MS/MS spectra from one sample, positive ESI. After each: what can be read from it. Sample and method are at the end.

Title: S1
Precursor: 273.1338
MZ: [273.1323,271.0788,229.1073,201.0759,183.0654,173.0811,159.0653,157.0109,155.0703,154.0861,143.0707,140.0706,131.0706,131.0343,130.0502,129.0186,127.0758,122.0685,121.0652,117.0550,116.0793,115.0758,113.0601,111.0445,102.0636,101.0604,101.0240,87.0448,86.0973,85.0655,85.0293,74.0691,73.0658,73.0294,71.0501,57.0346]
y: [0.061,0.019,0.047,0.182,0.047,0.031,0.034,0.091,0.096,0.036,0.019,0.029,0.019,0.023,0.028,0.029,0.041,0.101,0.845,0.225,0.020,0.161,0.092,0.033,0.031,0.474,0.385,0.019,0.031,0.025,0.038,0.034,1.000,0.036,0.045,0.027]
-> Formula candidates: C13H21O6+ (87% of fragment height). The first would be C13H20O6 as [M+H]+. Assuming C13H21O6+: main product ions: 229.1073 C11H17O5+, 201.0759 C9H13O5+, 183.0654 C9H11O4+, 155.0703 C8H11O3+, 127.0758 C7H11O2+, 117.0550 C5H9O3+, 115.0758 C6H11O2+, 113.0601 C6H9O2+, 101.0604 C5H9O2+, 101.0240 C4H5O3+, 73.0658 C4H9O+, 71.0501 C4H7O+. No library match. tR 3.6 min.

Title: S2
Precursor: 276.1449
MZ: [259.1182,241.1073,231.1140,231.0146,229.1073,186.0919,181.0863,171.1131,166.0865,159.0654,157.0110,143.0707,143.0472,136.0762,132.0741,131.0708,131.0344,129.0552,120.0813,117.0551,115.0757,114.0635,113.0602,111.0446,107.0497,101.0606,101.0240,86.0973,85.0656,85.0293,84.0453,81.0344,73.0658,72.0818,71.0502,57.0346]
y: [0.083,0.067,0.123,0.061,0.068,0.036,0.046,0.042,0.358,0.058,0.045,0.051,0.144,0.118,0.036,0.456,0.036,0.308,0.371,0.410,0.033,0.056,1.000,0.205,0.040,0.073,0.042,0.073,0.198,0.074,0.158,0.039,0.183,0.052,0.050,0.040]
annotation: ["C12H19O6+ loss of NH3","C12H17O5+ loss of H2O + NH3",null,null,"C11H17O5+ loss of CH5NO",null,"C10H13O3+ loss of C2H9NO3",null,"C9H12NO2+ loss of C3H10O4","C7H11O4+ loss of C5H11NO2",null,"C7H11O3+ loss of C5H11NO3",null,"C8H10NO+ loss of C4H12O5",null,"C6H11O3+ loss of C6H11NO3",null,"C6H9O3+ loss of C6H13NO3","C8H10N+ loss of C4H12O6","C5H9O3+ loss of C7H13NO3",null,null,"C6H9O2+ loss of C6H13NO4","C6H7O2+ loss of C6H15NO4",null,"C5H9O2+ loss of C7H13NO4","C4H5O3+ loss of C8H17NO3","C5H12N+ loss of C7H10O6","C5H9O+ loss of C7H13NO5","C4H5O2+ loss of C8H17NO4","C4H6NO+ loss of C8H16O5",null,"C4H9O+","C4H10N+","C4H7O+","C3H5O+"]
-> Best ion formula, uncertain: C12H22NO6+. (p = 0.60). tR 3.6 min.

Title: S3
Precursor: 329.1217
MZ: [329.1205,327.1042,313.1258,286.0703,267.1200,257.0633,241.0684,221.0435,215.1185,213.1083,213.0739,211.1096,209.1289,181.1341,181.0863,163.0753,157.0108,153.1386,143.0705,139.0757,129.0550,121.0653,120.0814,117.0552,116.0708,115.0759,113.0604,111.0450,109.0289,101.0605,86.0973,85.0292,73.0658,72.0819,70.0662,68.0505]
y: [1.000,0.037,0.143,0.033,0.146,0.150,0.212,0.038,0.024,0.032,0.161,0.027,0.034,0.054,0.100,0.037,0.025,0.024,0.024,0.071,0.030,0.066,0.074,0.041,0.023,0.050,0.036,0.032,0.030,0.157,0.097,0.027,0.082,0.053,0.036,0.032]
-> Small ions: 129.0550 C6H9O3+, 120.0814 C8H10N+, 117.0552 C5H9O3+, 116.0708 C5H10NO2+, 115.0759 C6H11O2+, 113.0604 C6H9O2+, 111.0450 C6H7O2+, 109.0289 C6H5O2+, 101.0605 C5H9O2+, 86.0973 C5H12N+, 85.0292 C4H5O2+, 73.0658 C4H9O+, 72.0819 C4H10N+, 70.0662 C4H8N+, 68.0505 C4H6N+. Often a marker: 120.0814 (phenylalanine immonium), 86.0973 (leucine or isoleucine immonium), 70.0662 (proline immonium); isomers are possible. No confident formula. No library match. tR 3.6 min.

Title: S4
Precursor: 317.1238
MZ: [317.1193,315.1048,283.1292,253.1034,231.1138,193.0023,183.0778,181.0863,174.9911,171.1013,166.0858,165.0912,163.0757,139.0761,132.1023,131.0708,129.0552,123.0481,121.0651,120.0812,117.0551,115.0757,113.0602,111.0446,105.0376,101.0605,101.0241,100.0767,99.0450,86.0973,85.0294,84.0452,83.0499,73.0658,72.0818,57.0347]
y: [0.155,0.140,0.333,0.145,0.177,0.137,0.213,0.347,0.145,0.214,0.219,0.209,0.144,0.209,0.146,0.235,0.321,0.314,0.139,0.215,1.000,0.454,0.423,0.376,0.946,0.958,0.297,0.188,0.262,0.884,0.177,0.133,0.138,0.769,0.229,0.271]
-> Small ions: 131.0708 C6H11O3+, 129.0552 C6H9O3+, 120.0812 C8H10N+, 117.0551 C5H9O3+, 115.0757 C6H11O2+, 113.0602 C6H9O2+, 111.0446 C6H7O2+, 101.0605 C5H9O2+, 101.0241 C4H5O3+, 100.0767 C5H10NO+, 99.0450 C5H7O2+, 86.0973 C5H12N+, 85.0294 C4H5O2+, 84.0452 C4H6NO+, 83.0499 C5H7O+, 73.0658 C4H9O+, 72.0818 C4H10N+. Often a marker: 120.0812 (phenylalanine immonium), 86.0973 (leucine or isoleucine immonium); isomers are possible. No confident formula. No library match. tR 3.6 min.

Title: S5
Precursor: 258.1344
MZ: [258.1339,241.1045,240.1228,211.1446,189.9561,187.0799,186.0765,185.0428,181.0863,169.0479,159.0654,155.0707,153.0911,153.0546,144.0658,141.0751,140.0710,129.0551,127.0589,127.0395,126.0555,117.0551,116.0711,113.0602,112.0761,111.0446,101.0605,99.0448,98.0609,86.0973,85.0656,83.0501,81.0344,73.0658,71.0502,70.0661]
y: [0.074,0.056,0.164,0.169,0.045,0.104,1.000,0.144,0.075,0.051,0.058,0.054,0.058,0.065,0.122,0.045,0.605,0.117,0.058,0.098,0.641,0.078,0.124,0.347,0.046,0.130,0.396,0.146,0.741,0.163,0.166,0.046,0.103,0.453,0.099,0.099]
annotation: ["C12H20NO5+ precursor",null,"C12H18NO4+ loss of H2O",null,null,null,"C8H12NO4+ loss of C4H8O",null,"C10H13O3+ loss of C2H7NO2",null,"C7H11O4+ loss of C5H9NO","C8H11O3+ loss of C4H9NO2","C9H13O2+ loss of C3H7NO3","C8H9O3+ loss of C4H11NO2","C6H10NO3+ loss of C6H10O2",null,"C7H10NO2+ loss of C5H10O3","C6H9O3+ loss of C6H11NO2",null,"C6H7O3+ loss of C6H13NO2","C6H8NO2+ loss of C6H12O3","C5H9O3+ loss of C7H11NO2","C5H10NO2+ loss of C7H10O3","C6H9O2+ loss of C6H11NO3","C6H10NO+ loss of C6H10O4","C6H7O2+ loss of C6H13NO3","C5H9O2+ loss of C7H11NO3","C5H7O2+ loss of C7H13NO3","C5H8NO+ loss of C7H12O4","C5H12N+ loss of C7H8O5","C5H9O+ loss of C7H11NO4","C5H7O+ loss of C7H13NO4","C5H5O+ loss of C7H15NO4","C4H9O+ loss of C8H11NO4","C4H7O+ loss of C8H13NO4","C4H8N+ loss of C8H12O5"]
-> Best ion formula, uncertain: C12H20NO5+. (p = 0.79). tR 3.6 min.

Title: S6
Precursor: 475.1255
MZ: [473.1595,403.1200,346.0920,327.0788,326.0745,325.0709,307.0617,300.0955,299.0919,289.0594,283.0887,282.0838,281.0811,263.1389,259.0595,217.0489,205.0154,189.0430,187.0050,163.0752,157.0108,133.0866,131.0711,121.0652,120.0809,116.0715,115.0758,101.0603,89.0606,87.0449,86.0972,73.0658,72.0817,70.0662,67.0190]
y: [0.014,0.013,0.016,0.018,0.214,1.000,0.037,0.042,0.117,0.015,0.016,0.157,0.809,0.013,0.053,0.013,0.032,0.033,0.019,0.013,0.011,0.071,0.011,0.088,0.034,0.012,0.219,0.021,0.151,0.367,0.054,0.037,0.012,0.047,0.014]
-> Small ions: 133.0866 C6H13O3+, 115.0758 C6H11O2+, 89.0606 C4H9O2+, 87.0449 C4H7O2+, 86.0972 C5H12N+. Often a marker: 89.0606 (polyethylene glycol unit); isomers are possible. No confident formula. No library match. tR 3.6 min.

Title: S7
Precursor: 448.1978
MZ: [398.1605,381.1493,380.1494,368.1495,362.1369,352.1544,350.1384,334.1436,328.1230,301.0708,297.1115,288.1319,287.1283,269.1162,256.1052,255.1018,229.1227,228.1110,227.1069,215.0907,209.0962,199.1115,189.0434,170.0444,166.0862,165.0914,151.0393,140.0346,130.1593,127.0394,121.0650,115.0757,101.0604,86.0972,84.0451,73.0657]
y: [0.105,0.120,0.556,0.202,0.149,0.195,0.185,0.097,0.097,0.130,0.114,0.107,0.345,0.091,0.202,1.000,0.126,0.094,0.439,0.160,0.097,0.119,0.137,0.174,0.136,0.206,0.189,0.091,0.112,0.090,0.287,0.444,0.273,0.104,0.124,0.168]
annotation: ["C22H24NO6+ loss of CH6O2",null,"C22H22NO5+ loss of CH8O3","C21H22NO5+ loss of C2H8O3","C19H22O7+•","C21H22NO4+ loss of C2H8O4","C21H20NO4+ loss of C2H10O4","C21H20NO3+ loss of C2H10O5",null,"C16H13O6+ loss of C7H17NO2","C18H17O4+ loss of C5H13NO4",null,"C17H19O4+ loss of C6H11NO4",null,null,"C16H15O3+ loss of C7H15NO5","C15H17O2+",null,"C15H15O2+",null,"C15H13O+","C14H15O+","C10H7NO3+•","C7H8NO4+","C9H12NO2+","C10H13O2+","C8H7O3+","C6H6NO3+","C8H20N+","C6H7O3+",null,"C6H11O2+","C5H9O2+","C5H12N+","C4H6NO+","C4H9O+"]
-> Likely formula C23H29NO8 ([M+H]+, ion C23H30NO8+). A better scan would help confirm this. (p = 0.74). tR 3.6 min.

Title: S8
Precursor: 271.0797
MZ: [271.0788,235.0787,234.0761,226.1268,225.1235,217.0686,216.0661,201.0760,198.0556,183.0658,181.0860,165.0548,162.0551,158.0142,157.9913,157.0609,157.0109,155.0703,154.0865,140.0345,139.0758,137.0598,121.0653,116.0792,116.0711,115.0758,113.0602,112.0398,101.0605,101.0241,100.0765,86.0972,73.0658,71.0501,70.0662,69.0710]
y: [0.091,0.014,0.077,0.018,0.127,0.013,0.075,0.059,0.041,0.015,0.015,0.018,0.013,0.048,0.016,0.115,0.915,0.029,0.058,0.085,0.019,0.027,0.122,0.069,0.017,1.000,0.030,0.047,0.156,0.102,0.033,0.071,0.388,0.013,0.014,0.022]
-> Small ions: 140.0345 C6H6NO3+, 115.0758 C6H11O2+, 101.0605 C5H9O2+, 101.0241 C4H5O3+, 73.0658 C4H9O+. No confident formula. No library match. tR 3.7 min.

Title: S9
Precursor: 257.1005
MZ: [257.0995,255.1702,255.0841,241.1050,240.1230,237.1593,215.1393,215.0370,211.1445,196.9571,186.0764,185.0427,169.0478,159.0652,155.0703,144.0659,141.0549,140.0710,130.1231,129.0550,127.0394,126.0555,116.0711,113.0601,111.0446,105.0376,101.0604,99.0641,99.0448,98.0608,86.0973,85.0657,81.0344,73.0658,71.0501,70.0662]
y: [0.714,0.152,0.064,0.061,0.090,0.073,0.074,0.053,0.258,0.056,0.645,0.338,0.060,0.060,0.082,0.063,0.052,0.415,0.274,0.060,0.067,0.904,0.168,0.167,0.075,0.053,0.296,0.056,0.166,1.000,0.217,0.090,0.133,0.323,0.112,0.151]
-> Small ions: 129.0550 C6H9O3+, 126.0555 C6H8NO2+, 116.0711 C5H10NO2+, 113.0601 C6H9O2+, 101.0604 C5H9O2+, 99.0448 C5H7O2+, 98.0608 C5H8NO+, 86.0973 C5H12N+, 85.0657 C5H9O+, 81.0344 C5H5O+, 73.0658 C4H9O+, 71.0501 C4H7O+, 70.0662 C4H8N+. Often a marker: 86.0973 (leucine or isoleucine immonium), 70.0662 (proline immonium); isomers are possible. No confident formula. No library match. tR 3.7 min.

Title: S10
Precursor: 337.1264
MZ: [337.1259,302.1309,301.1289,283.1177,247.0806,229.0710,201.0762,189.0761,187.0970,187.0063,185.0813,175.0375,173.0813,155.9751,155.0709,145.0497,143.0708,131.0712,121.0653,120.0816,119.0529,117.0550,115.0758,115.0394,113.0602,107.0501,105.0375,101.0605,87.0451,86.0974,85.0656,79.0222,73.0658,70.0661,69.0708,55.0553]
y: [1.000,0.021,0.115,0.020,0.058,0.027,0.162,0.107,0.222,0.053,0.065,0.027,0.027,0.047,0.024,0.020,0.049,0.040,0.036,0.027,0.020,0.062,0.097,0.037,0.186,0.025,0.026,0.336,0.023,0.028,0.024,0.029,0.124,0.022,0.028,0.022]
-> Small ions: 155.0709 C8H11O3+, 143.0708 C7H11O3+, 131.0712 C6H11O3+, 120.0816 C8H10N+, 117.0550 C5H9O3+, 115.0758 C6H11O2+, 115.0394 C5H7O3+, 113.0602 C6H9O2+, 107.0501 C7H7O+, 101.0605 C5H9O2+, 87.0451 C4H7O2+, 86.0974 C5H12N+, 85.0656 C5H9O+, 73.0658 C4H9O+, 70.0661 C4H8N+, 69.0708 C5H9+, 55.0553 C4H7+. Formula candidates: C17H21O7+ (82% of fragment height); C15H22NaO7+ (86% of fragment height). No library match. tR 3.7 min.

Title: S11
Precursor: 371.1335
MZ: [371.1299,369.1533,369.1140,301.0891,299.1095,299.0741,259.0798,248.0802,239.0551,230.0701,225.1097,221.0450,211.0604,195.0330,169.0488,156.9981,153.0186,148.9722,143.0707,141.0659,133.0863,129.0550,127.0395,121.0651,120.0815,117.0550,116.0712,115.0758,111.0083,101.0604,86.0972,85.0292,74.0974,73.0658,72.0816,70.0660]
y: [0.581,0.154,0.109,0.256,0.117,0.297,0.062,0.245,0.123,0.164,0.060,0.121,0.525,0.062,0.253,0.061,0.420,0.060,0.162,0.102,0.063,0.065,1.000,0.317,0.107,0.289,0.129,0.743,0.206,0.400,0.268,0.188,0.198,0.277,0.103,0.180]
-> Small ions: 141.0659 C6H9N2O2+, 129.0550 C6H9O3+, 127.0395 C6H7O3+, 120.0815 C8H10N+, 117.0550 C5H9O3+, 116.0712 C5H10NO2+, 115.0758 C6H11O2+, 111.0083 C5H3O3+, 101.0604 C5H9O2+, 86.0972 C5H12N+, 85.0292 C4H5O2+, 74.0974 C4H12N+, 73.0658 C4H9O+, 72.0816 C4H10N+, 70.0660 C4H8N+. Often a marker: 86.0972 (leucine or isoleucine immonium), 70.0660 (proline immonium); isomers are possible. No confident formula. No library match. tR 3.7 min.

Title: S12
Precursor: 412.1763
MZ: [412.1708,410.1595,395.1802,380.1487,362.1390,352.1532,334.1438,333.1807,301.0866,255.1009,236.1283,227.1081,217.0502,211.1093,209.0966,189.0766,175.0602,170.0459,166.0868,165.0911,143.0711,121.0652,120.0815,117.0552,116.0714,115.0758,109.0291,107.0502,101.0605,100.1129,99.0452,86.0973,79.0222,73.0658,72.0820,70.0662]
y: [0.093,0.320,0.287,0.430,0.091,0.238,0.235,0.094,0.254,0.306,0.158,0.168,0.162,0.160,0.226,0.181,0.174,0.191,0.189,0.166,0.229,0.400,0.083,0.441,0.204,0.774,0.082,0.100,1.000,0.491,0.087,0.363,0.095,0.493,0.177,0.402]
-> Losses from the precursor: C8H13NO5 to 209.0966. Small ions: 143.0711 C7H11O3+, 120.0815 C8H10N+, 117.0552 C5H9O3+, 116.0714 C5H10NO2+, 115.0758 C6H11O2+, 109.0291 C6H5O2+, 107.0502 C7H7O+, 101.0605 C5H9O2+, 100.1129 C6H14N+, 99.0452 C5H7O2+, 86.0973 C5H12N+, 73.0658 C4H9O+, 70.0662 C4H8N+. Often a marker: 86.0973 (leucine or isoleucine immonium), 70.0662 (proline immonium); isomers are possible. Formula candidates: C23H26NO6+ (87% of fragment height). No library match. tR 3.7 min.

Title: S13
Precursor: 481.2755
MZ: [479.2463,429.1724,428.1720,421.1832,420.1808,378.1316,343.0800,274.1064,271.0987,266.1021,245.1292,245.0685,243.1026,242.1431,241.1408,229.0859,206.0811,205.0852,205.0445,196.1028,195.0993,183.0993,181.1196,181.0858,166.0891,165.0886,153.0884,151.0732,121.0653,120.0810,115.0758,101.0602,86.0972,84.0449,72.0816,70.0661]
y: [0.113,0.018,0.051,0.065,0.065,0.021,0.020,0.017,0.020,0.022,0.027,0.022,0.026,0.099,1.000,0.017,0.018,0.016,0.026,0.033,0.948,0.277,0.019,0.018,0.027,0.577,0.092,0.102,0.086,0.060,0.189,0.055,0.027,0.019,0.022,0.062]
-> The ion at 241.1408 would be the monomer if this is a proton-bound dimer. Small ions: 120.0810 C8H10N+, 115.0758 C6H11O2+, 101.0602 C5H9O2+, 70.0661 C4H8N+. No confident formula. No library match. tR 3.7 min.

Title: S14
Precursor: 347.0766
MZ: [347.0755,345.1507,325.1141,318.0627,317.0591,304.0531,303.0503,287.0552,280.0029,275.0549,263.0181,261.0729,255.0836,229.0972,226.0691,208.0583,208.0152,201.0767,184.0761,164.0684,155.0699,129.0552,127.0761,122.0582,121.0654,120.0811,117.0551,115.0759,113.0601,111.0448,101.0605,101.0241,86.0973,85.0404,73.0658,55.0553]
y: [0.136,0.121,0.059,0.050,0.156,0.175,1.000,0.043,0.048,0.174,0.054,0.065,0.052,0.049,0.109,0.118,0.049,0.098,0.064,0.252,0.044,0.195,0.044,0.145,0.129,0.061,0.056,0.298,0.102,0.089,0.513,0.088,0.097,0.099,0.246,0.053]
annotation: ["C17H15O8+ precursor",null,null,null,null,null,"C15H11O7+ loss of C2H4O","C15H11O6+ loss of C2H4O2",null,"C14H11O6+ loss of C3H4O2","C12H7O7+ loss of C5H8O",null,null,null,null,null,null,null,null,null,null,"C6H9O3+",null,null,null,null,"C5H9O3+",null,"C6H9O2+","C6H7O2+","C5H9O2+","C4H5O3+",null,null,null,"C4H7+"]
-> Best ion formula, uncertain: C17H15O8+. A better scan would help confirm this. (p = 0.71). tR 3.7 min.

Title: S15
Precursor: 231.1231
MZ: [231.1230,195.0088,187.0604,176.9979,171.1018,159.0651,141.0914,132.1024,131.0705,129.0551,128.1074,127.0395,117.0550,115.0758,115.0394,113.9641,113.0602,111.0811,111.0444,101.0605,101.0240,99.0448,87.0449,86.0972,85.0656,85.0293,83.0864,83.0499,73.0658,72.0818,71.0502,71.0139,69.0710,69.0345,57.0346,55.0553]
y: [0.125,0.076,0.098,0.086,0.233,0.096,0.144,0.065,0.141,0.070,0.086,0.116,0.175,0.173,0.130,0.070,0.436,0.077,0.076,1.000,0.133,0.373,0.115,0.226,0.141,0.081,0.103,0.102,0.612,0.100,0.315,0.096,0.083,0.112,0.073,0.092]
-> Losses from the precursor: C2H4O2 to 171.1018, C6H10O4 to 85.0656. Small ions: 129.0551 C6H9O3+, 128.1074 C7H14NO+, 127.0395 C6H7O3+, 117.0550 C5H9O3+, 115.0758 C6H11O2+, 115.0394 C5H7O3+, 113.0602 C6H9O2+, 111.0811 C7H11O+, 101.0605 C5H9O2+, 101.0240 C4H5O3+, 99.0448 C5H7O2+, 87.0449 C4H7O2+, 86.0972 C5H12N+, 85.0656 C5H9O+, 85.0293 C4H5O2+, 83.0864 C6H11+, 83.0499 C5H7O+, 73.0658 C4H9O+, 72.0818 C4H10N+, 71.0502 C4H7O+, 71.0139 C3H3O2+, 69.0345 C4H5O+. Often a marker: 86.0972 (leucine or isoleucine immonium); isomers are possible. No confident formula. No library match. tR 3.7 min.

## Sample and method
Species: Fusarium fujikuroi
Acquired on: Q Exactive
Study design: Fusarium fujikuroi was grown in high- or low-nitrogen ICI medium, with or without conditioned medium from Ralstonia solanacearum GMI1000 or its ralsolamycin-deficient ΔrmyA mutant. The study asks how the bacterial lipopeptide ralsolamycin changes fungal secondary metabolite production.
Material: culture extract
Medium: low-nitrogen ICI medium (6 mM NH4NO3)
Treatment: conditioned medium of R. solanacearum GMI1000 (ralsolamycin producer)
Dataset: Fusarium
Tags: Co-Culture 10% ICI 100% ICI
Repository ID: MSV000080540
